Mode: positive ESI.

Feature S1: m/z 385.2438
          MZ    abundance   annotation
     86.0967            5
     89.0599          100    C4H9O2+
    133.0861           62   C6H13O3+
    177.0916            4  C11H13O2+
    177.1121           13   C8H17O4+
    187.0760            5  C12H11O2+
    191.0706            4  C11H11O3+
    215.1398           13
    243.1022            4
    275.1287            5
    289.1065           10
    349.1298            6
    353.1203            4
    367.1422            6
Result: Ion C17H37O9+, likely [M+H]+ of C17H36O9; structure open. Estimated probability 0.88. Eluted at 4.0 min.
Candidates for C17H36O9 [M+H]+, with the chance of each: COCCOCCOCCOCCOCCOCCOCCOCCO (15%); CC(CO)OCCOCCOCCOCCOCCOCCOCCO (in silico) (8%); CC(O)COCCOCCOCCOCCOCCOCCOCCO (5%); OCCCOCCOCCOCCOCCOCCOCCOCCO (in silico) (3%); none of these (69%)

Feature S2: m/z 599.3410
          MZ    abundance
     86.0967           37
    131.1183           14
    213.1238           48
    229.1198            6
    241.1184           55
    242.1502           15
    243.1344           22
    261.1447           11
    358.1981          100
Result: Formula candidates: C27H47N6O9+ 0.28. Low-mass fragments fit 131.1183 C6H15N2O+, 86.0967 C5H12N+. Often a marker: 86.0967 (leucine or isoleucine immonium); isomers are possible. Eluted at 4.0 min.

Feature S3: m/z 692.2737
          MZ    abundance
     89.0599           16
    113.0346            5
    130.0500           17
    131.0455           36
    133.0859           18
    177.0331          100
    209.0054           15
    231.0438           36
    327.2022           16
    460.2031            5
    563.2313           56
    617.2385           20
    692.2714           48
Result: Precursor loses C5H7NO3 to 563.2313. Low-mass fragments fit 133.0859 C6H13O3+, 130.0500 C5H8NO3+, 89.0599 C4H9O2+. Often a marker: 133.0859 (polyethylene glycol unit), 89.0599 (polyethylene glycol unit); isomers are possible. Eluted at 4.0 min.

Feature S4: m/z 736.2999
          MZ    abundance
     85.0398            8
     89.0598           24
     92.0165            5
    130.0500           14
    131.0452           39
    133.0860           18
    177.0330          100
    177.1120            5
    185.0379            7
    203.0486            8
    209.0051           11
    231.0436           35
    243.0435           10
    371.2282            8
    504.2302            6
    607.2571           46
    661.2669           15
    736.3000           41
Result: Formula candidates: C28H46N7O16+ 0.15. Precursor loses C2H5NO2 to 661.2669, C5H7NO3 to 607.2571. Low-mass fragments fit 133.0860 C6H13O3+, 130.0500 C5H8NO3+, 89.0598 C4H9O2+, 85.0398 C3H5N2O+. Often a marker: 133.0860 (polyethylene glycol unit), 89.0598 (polyethylene glycol unit); isomers are possible. Eluted at 4.2 min.

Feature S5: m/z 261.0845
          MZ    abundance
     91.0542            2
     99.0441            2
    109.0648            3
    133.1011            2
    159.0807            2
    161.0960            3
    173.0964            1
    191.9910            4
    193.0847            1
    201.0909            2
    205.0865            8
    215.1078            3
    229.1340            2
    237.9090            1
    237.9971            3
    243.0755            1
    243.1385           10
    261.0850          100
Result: Ion formula probably C11H14N2NaO4+. This ion alone may not settle the call. Eluted at 4.2 min.

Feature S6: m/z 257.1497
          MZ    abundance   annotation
     81.0702           15      C6H9+
     84.0445           14    C4H6NO+
     86.0966           29    C5H12N+
     87.0443           15    C4H7O2+
     98.0965          100    C6H12N+
    100.0758           25   C5H10NO+
    111.0441           14    C6H7O2+
    129.0660           16  C5H9N2O2+
    137.0601           17    C8H9O2+
    151.0744           18
    157.0499           22    C7H9O4+
    165.0901           16
    179.0706           15  C10H11O3+
    197.0808           16  C10H13O4+
    197.1291           48 C10H17N2O2+
    208.1337           16
    225.1249           27
    240.1595           16
Result: Ion formula probably C12H21N2O4+. Estimated probability 0.53. Eluted at 4.3 min.

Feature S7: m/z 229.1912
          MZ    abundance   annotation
    100.1122           13    C6H14N+
    114.0915           81   C6H12NO+
    142.1230            9   C8H16NO+
    159.1495           25  C8H19N2O+
    169.0878            4
    197.1651           87 C11H21N2O+
    229.1914          100 C12H25N2O2+ (precursor)
Result: Ion C12H25N2O2+, likely [M+H]+ of C12H24N2O2; structure open. Estimated probability 0.77. Eluted at 4.3 min.
Candidates for C12H24N2O2 [M+H]+, with the chance of each: N-(6-acetamidohexyl)butanamide, CCCC(=O)NCCCCCCNC(C)=O (20%); none of these (80%)

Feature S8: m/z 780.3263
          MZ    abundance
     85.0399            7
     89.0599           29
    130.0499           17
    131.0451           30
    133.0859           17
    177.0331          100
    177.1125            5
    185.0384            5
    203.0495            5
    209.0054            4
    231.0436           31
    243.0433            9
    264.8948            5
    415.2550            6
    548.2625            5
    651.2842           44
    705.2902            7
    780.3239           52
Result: Precursor loses C5H7NO3 to 651.2842. Low-mass fragments fit 133.0859 C6H13O3+, 130.0499 C5H8NO3+, 89.0599 C4H9O2+, 85.0399 C3H5N2O+. Often a marker: 133.0859 (polyethylene glycol unit), 89.0599 (polyethylene glycol unit); isomers are possible. Eluted at 4.3 min.

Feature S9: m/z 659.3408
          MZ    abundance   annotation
    217.1340           26 C13H17N2O+
    245.1126          100 C10H17N2O5+
    268.1658            5 C13H22N3O3+
    387.2398            5 C21H31N4O3+
    489.2348           14 C24H33N4O7+
Result: Likely CC(NC(=O)C(N)C(C)C)C(=O)N1CCCC1C(=O)NC(Cc1ccccc1)C(=O)N1CCCC1C(=O)NC(CCC(=O)O)C(=O)O or a close isomer (C32H46N6O9, [M+H]+). Estimated probability 0.79. Eluted at 4.4 min.
Candidates for C32H46N6O9 [M+H]+, with the chance of each: CC(NC(=O)C(N)C(C)C)C(=O)N1CCCC1C(=O)NC(Cc1ccccc1)C(=O)N1CCCC1C(=O)NC(CCC(=O)O)C(=O)O (79%); none of these (21%)

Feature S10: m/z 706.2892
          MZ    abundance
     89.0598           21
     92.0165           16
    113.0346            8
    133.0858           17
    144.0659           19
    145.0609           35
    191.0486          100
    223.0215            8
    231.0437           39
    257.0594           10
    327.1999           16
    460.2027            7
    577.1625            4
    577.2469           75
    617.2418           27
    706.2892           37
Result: Precursor loses C5H7NO3 to 577.2469. Low-mass fragments fit 145.0609 C5H9N2O3+, 144.0659 C6H10NO3+, 133.0858 C6H13O3+, 113.0346 C4H5N2O2+, 89.0598 C4H9O2+. Often a marker: 133.0858 (polyethylene glycol unit), 89.0598 (polyethylene glycol unit); isomers are possible. Eluted at 4.4 min.

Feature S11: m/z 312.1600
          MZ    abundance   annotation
     84.0814            4    C5H10N+
     86.0966           14    C5H12N+
     87.0442           83    C4H7O2+
     89.0601           11
    101.0602            9    C5H9O2+
    103.0391           13    C4H7O3+
    103.0760            5   C5H11O2+
    117.0547          100    C5H9O3+
    133.0864           15
    145.0859           22   C7H13O3+
    157.1344           11
    161.0815            4
    212.1041            4
    212.1287           14 C11H18NO3+
    229.1560            7
    294.1353            8
    294.2073            8
    295.1760            5
Result: Ion formula probably C19H22NO3+. Estimated probability 0.69. Eluted at 4.5 min.
Candidates, with the chance of each: Tanshinone Iia, Cc1coc2c1C(=O)C(=O)c1c-2ccc2c1CCCC2(C)C as [M+NH4]+ (25%); 2-(3-methyl-N-phenacylanilino)ethyl acetate, CC(=O)OCCN(CC(=O)c1ccccc1)c1cccc(C)c1 as [M+H]+ (7%); none of these (68%)

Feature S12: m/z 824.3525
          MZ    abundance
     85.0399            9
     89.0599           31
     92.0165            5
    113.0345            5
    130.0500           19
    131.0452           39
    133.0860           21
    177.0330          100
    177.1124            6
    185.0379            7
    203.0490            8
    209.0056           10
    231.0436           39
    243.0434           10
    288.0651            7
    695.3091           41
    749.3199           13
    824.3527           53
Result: Precursor loses C2H5NO2 to 749.3199, C5H7NO3 to 695.3091. Low-mass fragments fit 133.0860 C6H13O3+, 130.0500 C5H8NO3+, 113.0345 C4H5N2O2+, 89.0599 C4H9O2+, 85.0399 C3H5N2O+. Often a marker: 133.0860 (polyethylene glycol unit), 89.0599 (polyethylene glycol unit); isomers are possible. Eluted at 4.5 min.

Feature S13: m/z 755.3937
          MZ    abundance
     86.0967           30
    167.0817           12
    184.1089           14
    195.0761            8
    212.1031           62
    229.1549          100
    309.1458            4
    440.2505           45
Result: Low-mass fragments fit 167.0817 C8H11N2O2+, 86.0967 C5H12N+. Often a marker: 86.0967 (leucine or isoleucine immonium); isomers are possible. Eluted at 4.5 min.

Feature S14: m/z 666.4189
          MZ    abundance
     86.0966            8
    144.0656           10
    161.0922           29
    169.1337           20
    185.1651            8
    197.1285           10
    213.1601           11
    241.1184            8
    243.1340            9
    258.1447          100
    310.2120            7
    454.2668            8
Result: Low-mass fragments fit 169.1337 C9H17N2O+, 161.0922 C6H13N2O3+, 144.0656 C6H10NO3+, 86.0966 C5H12N+. Eluted at 4.6 min.

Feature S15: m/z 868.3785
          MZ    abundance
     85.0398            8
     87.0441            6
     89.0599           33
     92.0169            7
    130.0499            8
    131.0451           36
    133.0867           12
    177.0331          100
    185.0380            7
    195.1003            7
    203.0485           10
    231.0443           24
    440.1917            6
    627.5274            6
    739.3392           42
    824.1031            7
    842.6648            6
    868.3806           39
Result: Low-mass fragments fit 133.0867 C6H13O3+, 130.0499 C5H8NO3+, 89.0599 C4H9O2+, 87.0441 C4H7O2+, 85.0398 C3H5N2O+. Often a marker: 89.0599 (polyethylene glycol unit); isomers are possible. Eluted at 4.6 min.

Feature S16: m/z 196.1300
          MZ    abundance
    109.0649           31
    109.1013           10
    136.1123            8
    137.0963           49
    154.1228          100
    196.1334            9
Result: Not annotated. Eluted at 4.6 min.

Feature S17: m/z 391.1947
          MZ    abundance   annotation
    130.0653           22
    149.0235           64    C8H5O3+
    167.0345            7    C8H7O4+
    225.0665            4
    232.1075            4
    243.0768           21
    260.1027            6
    391.1920          100 C16H32NaO9+ (precursor)
Result: Ion formula probably C16H32NaO9+. This ion alone may not settle the call. Estimated probability 0.54. Eluted at 4.6 min.

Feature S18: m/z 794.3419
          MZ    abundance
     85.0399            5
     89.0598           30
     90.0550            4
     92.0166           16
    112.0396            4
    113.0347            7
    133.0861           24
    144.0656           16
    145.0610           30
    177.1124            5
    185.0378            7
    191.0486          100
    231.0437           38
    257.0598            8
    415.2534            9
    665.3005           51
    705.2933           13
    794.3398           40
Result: Precursor loses C5H7NO3 to 665.3005. Low-mass fragments fit 145.0610 C5H9N2O3+, 144.0656 C6H10NO3+, 133.0861 C6H13O3+, 113.0347 C4H5N2O2+, 89.0598 C4H9O2+. Often a marker: 133.0861 (polyethylene glycol unit), 89.0598 (polyethylene glycol unit); isomers are possible. Eluted at 4.7 min.

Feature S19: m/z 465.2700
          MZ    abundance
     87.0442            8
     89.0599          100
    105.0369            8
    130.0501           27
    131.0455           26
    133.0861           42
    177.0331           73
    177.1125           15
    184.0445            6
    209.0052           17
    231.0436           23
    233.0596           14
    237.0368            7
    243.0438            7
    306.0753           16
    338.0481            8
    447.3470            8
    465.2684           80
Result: Low-mass fragments fit 133.0861 C6H13O3+, 130.0501 C5H8NO3+, 89.0599 C4H9O2+, 87.0442 C4H7O2+. Often a marker: 133.0861 (polyethylene glycol unit), 89.0599 (polyethylene glycol unit); isomers are possible. Eluted at 4.7 min.

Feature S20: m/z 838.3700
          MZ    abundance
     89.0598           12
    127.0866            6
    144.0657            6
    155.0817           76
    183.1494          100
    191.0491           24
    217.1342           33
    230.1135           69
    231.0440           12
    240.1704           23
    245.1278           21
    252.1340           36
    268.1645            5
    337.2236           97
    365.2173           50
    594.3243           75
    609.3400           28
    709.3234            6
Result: Low-mass fragments fit 155.0817 C7H11N2O2+, 144.0657 C6H10NO3+, 127.0866 C6H11N2O+, 89.0598 C4H9O2+. Eluted at 4.8 min.

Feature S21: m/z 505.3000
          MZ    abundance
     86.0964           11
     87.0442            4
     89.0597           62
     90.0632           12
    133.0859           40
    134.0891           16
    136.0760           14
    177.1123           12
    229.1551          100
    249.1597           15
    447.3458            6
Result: Low-mass fragments fit 136.0760 C8H10NO+, 133.0859 C6H13O3+, 89.0597 C4H9O2+, 86.0964 C5H12N+. Often a marker: 133.0859 (polyethylene glycol unit), 89.0597 (polyethylene glycol unit); isomers are possible. Eluted at 4.9 min.

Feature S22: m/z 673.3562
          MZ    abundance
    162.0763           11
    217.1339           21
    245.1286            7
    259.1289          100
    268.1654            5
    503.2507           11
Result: Low-mass fragments fit 162.0763 C6H12NO4+. Eluted at 5.0 min.

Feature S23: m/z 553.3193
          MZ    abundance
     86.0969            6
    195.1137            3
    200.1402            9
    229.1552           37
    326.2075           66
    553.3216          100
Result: Ion C24H50NaO12+, likely [M+Na]+ of C24H50O12; structure open. Class: Organooxygen compounds. This ion alone may not settle the call. Estimated probability 0.88. Eluted at 5.0 min.

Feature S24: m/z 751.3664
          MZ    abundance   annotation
    120.0810           30    C8H10N+
    136.0758           88   C8H10NO+
    166.0865           56  C9H12NO2+
    169.1337           88  C9H17N2O+
    181.0974           19 C9H13N2O2+
    197.1286           74 C10H17N2O2+
    209.0925           24 C10H13N2O3+
    233.1287           70 C13H17N2O2+
    261.1235           68 C14H17N2O3+
    263.1389          100 C14H19N2O3+
    293.1118           10
    314.1860           11 C18H24N3O2+
    326.1710           59 C15H24N3O5+
    342.1821           28 C19H24N3O3+
    360.1929           24 C19H26N3O4+
    461.2410           21 C23H33N4O6+
    489.2348           92 C24H33N4O7+
    751.3680           67 C38H51N6O10+ (precursor)
Result: Likely CC(C)C(NC(=O)C1CCCN1C(=O)C(N)Cc1ccc(O)cc1)C(=O)NC(CCC(=O)O)C(=O)N1CCCC1C(=O)NC(Cc1ccccc1)C(=O)O or a close isomer (C38H50N6O10, [M+H]+). Estimated probability 0.79. Eluted at 5.1 min.
Candidates for C38H50N6O10 [M+H]+, with the chance of each: CC(C)C(NC(=O)C1CCCN1C(=O)C(N)Cc1ccc(O)cc1)C(=O)NC(CCC(=O)O)C(=O)N1CCCC1C(=O)NC(Cc1ccccc1)C(=O)O (79%); none of these (21%)

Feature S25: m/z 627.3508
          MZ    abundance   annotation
    127.0867           16  C6H11N2O+
    155.0816           37 C7H11N2O2+
    183.1495            9 C10H19N2O+
    217.1340           23 C13H17N2O+
    229.1550          100 C11H21N2O3+
    245.1286           12 C14H17N2O2+
    252.1340            5 C12H18N3O3+
    286.1760           26 C13H24N3O4+
    337.2249            6
    383.2295           87 C18H31N4O5+
    399.2022            4 C21H27N4O4+
    530.2975            4 C27H40N5O6+
    627.3526           16 C32H47N6O7+ (precursor)
Result: Likely Isoleucine, L-prolyl-phenylalanyl-prolylglycyl-prolyl-, CCC(C)C(NC(=O)C1CCCN1C(=O)CNC(=O)C1CCCN1C(=O)C(Cc1ccccc1)NC(=O)C1CCCN1)C(=O)O or a close isomer (C32H46N6O7, [M+H]+). Estimated probability 0.72. Eluted at 5.2 min.
Candidates for C32H46N6O7 [M+H]+, with the chance of each: Isoleucine, L-prolyl-phenylalanyl-prolylglycyl-prolyl-, CCC(C)C(NC(=O)C1CCCN1C(=O)CNC(=O)C1CCCN1C(=O)C(Cc1ccccc1)NC(=O)C1CCCN1)C(=O)O (72%); CC(C)CC(NC(=O)C1CCCN1C(=O)CNC(=O)C1CCCN1C(=O)C(Cc1ccccc1)NC(=O)C1CCCN1)C(=O)O (in silico) (3%); none of these (25%)

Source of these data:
Organism: Pseudo-nitzschia delicatissima
MS platform: Q-Exactive
Material: culture dissolved organic matter
Extract: unfiltered
Title: Pseudonitzschia Metabolomes
